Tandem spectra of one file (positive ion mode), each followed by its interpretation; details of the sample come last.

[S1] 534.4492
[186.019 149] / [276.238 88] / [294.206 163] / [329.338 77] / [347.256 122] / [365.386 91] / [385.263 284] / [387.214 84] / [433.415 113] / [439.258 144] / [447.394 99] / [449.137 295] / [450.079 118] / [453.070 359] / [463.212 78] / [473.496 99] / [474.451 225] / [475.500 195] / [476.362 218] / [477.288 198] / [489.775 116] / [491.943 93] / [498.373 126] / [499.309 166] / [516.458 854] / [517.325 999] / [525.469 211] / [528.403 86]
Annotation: Best ion formula, uncertain: C33H60NO4+. A better scan would help confirm this. Some main peaks are unassigned, so the spectrum may be mixed. tR 29.2 min.

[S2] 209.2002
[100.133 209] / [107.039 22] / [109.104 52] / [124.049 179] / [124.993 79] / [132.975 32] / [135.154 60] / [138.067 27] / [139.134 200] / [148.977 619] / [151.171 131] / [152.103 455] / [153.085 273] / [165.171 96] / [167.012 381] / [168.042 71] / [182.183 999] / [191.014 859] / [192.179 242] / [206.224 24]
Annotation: Best ion formula, uncertain: C13H25N2+. A better scan would help confirm this. Some main peaks are unassigned, so the spectrum may be mixed. tR 29.4 min.

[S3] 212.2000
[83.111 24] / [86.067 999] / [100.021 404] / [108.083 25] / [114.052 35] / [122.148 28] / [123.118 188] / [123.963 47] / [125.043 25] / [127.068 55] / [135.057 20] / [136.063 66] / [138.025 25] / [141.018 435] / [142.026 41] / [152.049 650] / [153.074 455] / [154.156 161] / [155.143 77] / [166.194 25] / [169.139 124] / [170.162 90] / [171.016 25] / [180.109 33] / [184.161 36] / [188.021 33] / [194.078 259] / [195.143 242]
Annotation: Best ion formula, uncertain: C13H26NO+. A better scan would help confirm this. Some main peaks are unassigned, so the spectrum may be mixed. tR 29.5 min.

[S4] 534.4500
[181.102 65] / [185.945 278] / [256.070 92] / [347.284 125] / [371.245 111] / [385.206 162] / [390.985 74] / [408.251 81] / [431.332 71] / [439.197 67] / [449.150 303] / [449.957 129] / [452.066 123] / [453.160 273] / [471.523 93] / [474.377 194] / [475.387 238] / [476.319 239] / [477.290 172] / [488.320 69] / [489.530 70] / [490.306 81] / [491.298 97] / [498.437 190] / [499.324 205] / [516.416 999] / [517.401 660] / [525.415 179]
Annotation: Best ion formula, uncertain: C33H60NO4+. Some main peaks are unassigned, so the spectrum may be mixed. tR 29.6 min.

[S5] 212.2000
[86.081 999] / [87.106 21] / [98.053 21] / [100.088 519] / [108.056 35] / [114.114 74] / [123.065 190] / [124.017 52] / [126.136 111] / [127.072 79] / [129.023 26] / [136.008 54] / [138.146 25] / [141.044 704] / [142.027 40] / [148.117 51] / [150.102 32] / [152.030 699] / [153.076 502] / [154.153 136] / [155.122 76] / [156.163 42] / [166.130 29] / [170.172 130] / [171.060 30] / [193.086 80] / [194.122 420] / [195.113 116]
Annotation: Best ion formula, uncertain: C13H26NO+. Some main peaks are unassigned, so the spectrum may be mixed. tR 29.7 min.

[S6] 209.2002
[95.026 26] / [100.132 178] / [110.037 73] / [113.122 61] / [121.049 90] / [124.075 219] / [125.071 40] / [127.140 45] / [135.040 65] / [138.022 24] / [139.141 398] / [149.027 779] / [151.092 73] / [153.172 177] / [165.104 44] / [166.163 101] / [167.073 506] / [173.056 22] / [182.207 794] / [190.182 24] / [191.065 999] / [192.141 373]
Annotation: Best ion formula, uncertain: C13H25N2+. A better scan would help confirm this. Some main peaks are unassigned, so the spectrum may be mixed. tR 29.7 min.

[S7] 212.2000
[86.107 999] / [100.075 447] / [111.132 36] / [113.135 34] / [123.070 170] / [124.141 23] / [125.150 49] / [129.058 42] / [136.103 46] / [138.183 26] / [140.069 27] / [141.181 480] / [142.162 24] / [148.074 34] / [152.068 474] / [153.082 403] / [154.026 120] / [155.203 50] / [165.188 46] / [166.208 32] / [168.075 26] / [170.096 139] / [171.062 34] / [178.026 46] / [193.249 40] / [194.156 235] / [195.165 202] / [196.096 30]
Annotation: Best ion formula, uncertain: C13H26NO+. Some main peaks are unassigned, so the spectrum may be mixed. tR 29.8 min.

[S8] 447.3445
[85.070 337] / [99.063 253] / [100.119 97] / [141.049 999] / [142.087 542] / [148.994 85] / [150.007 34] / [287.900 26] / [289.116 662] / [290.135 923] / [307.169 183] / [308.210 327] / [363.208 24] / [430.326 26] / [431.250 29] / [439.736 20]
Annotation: Best ion formula, uncertain: C28H47O4+. A better scan would help confirm this. Some main peaks are unassigned, so the spectrum may be mixed. tR 29.9 min.

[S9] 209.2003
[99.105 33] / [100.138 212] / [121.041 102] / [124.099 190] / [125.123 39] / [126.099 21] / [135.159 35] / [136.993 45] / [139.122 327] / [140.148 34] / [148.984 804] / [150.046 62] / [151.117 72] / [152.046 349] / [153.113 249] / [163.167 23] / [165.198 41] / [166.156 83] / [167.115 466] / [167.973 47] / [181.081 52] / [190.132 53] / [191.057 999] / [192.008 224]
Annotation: Best ion formula, uncertain: C13H25N2+. A better scan would help confirm this. Some main peaks are unassigned, so the spectrum may be mixed. tR 29.9 min.

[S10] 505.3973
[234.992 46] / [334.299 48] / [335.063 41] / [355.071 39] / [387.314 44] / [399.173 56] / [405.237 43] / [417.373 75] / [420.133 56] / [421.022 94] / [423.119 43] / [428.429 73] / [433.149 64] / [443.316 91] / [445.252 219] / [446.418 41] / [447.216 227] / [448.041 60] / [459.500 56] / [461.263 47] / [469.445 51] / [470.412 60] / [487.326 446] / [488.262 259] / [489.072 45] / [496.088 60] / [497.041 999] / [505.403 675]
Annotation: Best ion formula, uncertain: C30H53N2O4+. A better scan would help confirm this. Some main peaks are unassigned, so the spectrum may be mixed. tR 30.0 min.

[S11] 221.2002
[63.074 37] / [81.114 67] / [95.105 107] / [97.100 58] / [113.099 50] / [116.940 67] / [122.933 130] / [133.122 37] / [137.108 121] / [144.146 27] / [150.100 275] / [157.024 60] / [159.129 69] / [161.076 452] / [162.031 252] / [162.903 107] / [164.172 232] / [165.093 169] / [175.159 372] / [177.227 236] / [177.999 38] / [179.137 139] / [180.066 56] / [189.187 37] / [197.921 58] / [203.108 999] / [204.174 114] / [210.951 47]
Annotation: Precursor loses NH3 to 204.174, C2H6O to 175.159. Small ions: 137.108 C8H13N2+, 97.100 C7H13+. Formula: undetermined. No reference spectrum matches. tR 30.0 min.

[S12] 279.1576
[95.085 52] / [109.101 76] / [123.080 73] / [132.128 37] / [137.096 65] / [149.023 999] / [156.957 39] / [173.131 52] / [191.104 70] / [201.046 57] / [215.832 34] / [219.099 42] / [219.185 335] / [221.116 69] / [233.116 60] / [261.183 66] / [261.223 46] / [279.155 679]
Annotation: C16H23O4+; most likely C16H22O4 as [M+H]+. No structure assigned. tR 30.0 min.
Ranked candidates for C16H22O4 [M+H]+: Dibutyl phthalate, CCCCOC(=O)c1ccccc1C(=O)OCCCC, p=0.13 | Octyl hydrogen phthalate, CCCCCCCCOC(=O)c1ccccc1C(=O)O, p=0.04 | something else, p=0.83
Fragment ions: 95.085: C7H11+ | 109.101: C8H13+ | 123.080: C8H11O+ | 137.096: C9H13O+ | 149.023: C8H5O3+ | 173.131: C13H17+ | 221.116: C13H17O3+ (loss of C3H6O) | 233.116: C14H17O3+ (loss of C2H6O)

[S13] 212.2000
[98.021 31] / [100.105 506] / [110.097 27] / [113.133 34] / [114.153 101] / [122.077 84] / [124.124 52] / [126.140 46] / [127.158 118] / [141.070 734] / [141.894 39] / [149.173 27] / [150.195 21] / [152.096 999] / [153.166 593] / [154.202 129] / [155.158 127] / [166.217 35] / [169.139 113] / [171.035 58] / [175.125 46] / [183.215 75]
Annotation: Best ion formula, uncertain: C13H26NO+. Some main peaks are unassigned, so the spectrum may be mixed. tR 30.1 min.

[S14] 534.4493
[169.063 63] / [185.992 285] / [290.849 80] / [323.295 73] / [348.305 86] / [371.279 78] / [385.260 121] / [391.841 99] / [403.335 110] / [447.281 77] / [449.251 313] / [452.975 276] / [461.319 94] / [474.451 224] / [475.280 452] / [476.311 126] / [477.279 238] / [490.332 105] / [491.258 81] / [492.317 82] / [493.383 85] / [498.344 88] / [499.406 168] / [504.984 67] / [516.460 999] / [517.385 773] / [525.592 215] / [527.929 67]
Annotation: Best ion formula, uncertain: C33H60NO4+. A better scan would help confirm this. Some main peaks are unassigned, so the spectrum may be mixed. tR 30.2 min.

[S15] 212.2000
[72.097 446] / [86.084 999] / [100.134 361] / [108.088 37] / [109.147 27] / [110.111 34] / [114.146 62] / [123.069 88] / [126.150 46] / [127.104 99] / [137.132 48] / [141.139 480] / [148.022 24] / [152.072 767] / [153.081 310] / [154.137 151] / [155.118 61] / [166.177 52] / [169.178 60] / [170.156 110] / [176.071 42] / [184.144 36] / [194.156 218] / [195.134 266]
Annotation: Best ion formula, uncertain: C13H26NO+. Some main peaks are unassigned, so the spectrum may be mixed. tR 30.3 min.

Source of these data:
Mass spectrometer: LTQ Velos ETD
Sample metadata: run type: blank; method: LC-MS/MS lipidomics, positive mode
Project: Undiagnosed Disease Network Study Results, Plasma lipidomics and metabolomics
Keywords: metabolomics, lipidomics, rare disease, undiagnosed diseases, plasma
